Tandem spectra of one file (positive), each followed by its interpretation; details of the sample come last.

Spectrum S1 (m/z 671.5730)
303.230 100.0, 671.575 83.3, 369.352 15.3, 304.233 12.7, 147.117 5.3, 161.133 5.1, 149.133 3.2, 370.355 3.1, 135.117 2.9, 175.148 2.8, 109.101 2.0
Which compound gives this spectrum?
A weak lead: CE 18:2, C45H76O2, [M+Na]+. RT = 1717 s.
Annotated peaks: 671.575 C45H76NaO2+ (precursor); 369.352 C27H45+; 303.230 C18H32NaO2+; 161.133 C12H17+; 147.117 C11H15+

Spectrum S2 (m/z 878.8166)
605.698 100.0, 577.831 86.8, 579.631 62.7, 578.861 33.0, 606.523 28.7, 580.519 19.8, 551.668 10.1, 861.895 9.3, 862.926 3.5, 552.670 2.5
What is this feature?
Ion formula probably C55H108NO6+. RT = 1722 s.
Annotated peaks: 606.523 C38H70O5+•; 605.698 C43H89+

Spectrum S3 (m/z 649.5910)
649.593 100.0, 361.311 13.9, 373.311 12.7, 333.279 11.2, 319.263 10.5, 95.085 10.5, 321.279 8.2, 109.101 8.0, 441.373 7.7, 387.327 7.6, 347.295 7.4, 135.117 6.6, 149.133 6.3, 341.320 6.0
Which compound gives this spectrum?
Ion formula probably C45H77O2+. RT = 1716 s.
Annotated peaks: 649.593 C45H77O2+ (precursor); 441.373 C30H49O2+; 387.327 C26H43O2+; 373.311 C25H41O2+; 361.311 C24H41O2+; 347.295 C23H39O2+; 341.320 C25H41+; 333.279 C22H37O2+; 321.279 C21H37O2+; 319.263 C21H35O2+; 149.133 C11H17+; 135.117 C10H15+; 109.101 C8H13+; 95.085 C7H11+

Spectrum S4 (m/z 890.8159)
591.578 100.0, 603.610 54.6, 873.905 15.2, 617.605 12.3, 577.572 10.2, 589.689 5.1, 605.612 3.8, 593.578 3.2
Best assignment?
Ion formula probably C56H108NO6+. RT = 1711 s

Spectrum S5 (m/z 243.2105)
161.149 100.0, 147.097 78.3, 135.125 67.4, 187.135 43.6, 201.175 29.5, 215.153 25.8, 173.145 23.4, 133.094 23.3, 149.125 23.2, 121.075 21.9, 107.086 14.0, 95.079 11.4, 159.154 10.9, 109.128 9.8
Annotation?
Composition C18H27+; not identified further. This scan alone may not settle the call. Some main peaks are unassigned, so the spectrum may be mixed. RT = 1713 s

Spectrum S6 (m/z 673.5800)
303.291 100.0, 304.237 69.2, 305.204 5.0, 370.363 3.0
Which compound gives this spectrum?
Composition C45H76NaO2+; not identified further. The selected precursor is its M+2 isotope peak. RT = 1720 s

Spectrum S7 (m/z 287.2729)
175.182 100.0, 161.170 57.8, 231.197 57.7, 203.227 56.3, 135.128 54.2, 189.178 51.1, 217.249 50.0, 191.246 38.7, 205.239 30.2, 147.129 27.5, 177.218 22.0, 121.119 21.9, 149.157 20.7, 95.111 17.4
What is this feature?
Composition C21H35+; not identified further. This scan alone may not settle the call. Some main peaks are unassigned, so the spectrum may be mixed. RT = 1716 s

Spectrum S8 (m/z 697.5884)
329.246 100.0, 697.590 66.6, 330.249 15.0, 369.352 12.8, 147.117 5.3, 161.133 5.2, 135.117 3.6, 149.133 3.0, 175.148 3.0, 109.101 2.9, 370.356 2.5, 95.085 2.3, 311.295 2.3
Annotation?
Likely formula C47H78O2 ([M+Na]+, ion C47H78NaO2+). Likely class: Steroids and steroid derivatives. RT = 1720 s.
Annotated peaks: 697.590 C47H78NaO2+ (precursor); 369.352 C27H45+; 329.246 C20H34NaO2+; 161.133 C12H17+; 147.117 C11H15+

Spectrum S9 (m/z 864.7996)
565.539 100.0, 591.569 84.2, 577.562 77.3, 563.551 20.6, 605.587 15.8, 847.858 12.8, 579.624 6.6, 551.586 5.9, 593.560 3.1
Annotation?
Composition C54H106NO6+; not identified further. This scan alone may not settle the call. RT = 1711 s

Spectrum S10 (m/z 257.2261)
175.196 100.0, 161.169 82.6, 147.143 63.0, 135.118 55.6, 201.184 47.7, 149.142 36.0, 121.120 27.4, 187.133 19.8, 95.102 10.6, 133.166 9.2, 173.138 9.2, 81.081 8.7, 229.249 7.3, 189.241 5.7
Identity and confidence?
Composition C19H29+; not identified further. This scan alone may not settle the call. Some main peaks are unassigned, so the spectrum may be mixed. RT = 1714 s

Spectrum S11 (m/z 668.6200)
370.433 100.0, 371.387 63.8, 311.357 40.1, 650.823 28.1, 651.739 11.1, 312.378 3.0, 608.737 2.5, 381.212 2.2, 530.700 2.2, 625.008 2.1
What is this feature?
Ion formula probably C41H82NO5+. This scan alone may not settle the call. RT = 1719 s

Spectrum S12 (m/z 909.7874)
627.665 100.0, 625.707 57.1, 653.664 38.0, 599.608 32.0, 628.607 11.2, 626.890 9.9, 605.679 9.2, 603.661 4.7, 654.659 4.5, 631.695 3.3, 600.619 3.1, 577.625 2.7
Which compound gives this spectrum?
Composition C57H106NaO6+; not identified further. This scan alone may not settle the call. RT = 1722 s

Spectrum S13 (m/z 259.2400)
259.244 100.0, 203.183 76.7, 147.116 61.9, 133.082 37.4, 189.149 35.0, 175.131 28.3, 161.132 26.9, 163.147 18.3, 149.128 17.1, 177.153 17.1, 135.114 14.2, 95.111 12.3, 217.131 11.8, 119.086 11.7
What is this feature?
Fragments with one fitting formula: 161.132 C12H17+. RT = 1715 s

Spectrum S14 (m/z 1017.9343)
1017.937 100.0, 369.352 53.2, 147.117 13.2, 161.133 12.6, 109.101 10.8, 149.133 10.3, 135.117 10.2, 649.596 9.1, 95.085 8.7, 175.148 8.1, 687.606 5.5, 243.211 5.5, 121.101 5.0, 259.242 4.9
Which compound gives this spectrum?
Fragments with one fitting formula: 161.133 C12H17+, 149.133 C11H17+, 147.117 C11H15+, 135.117 C10H15+, 121.101 C9H13+, 109.101 C8H13+, 95.085 C7H11+. RT = 1714 s

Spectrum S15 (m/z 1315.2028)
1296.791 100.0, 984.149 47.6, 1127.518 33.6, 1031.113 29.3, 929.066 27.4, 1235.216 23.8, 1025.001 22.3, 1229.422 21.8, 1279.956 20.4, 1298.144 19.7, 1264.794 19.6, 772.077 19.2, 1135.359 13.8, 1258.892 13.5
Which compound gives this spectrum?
Ion formula probably C90H156NO4+. Another ion of the same compound would help confirm this. RT = 1713 s

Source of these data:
Organism: Homo sapiens
Mass spectrometer: LTQ Velos ETD
Preparation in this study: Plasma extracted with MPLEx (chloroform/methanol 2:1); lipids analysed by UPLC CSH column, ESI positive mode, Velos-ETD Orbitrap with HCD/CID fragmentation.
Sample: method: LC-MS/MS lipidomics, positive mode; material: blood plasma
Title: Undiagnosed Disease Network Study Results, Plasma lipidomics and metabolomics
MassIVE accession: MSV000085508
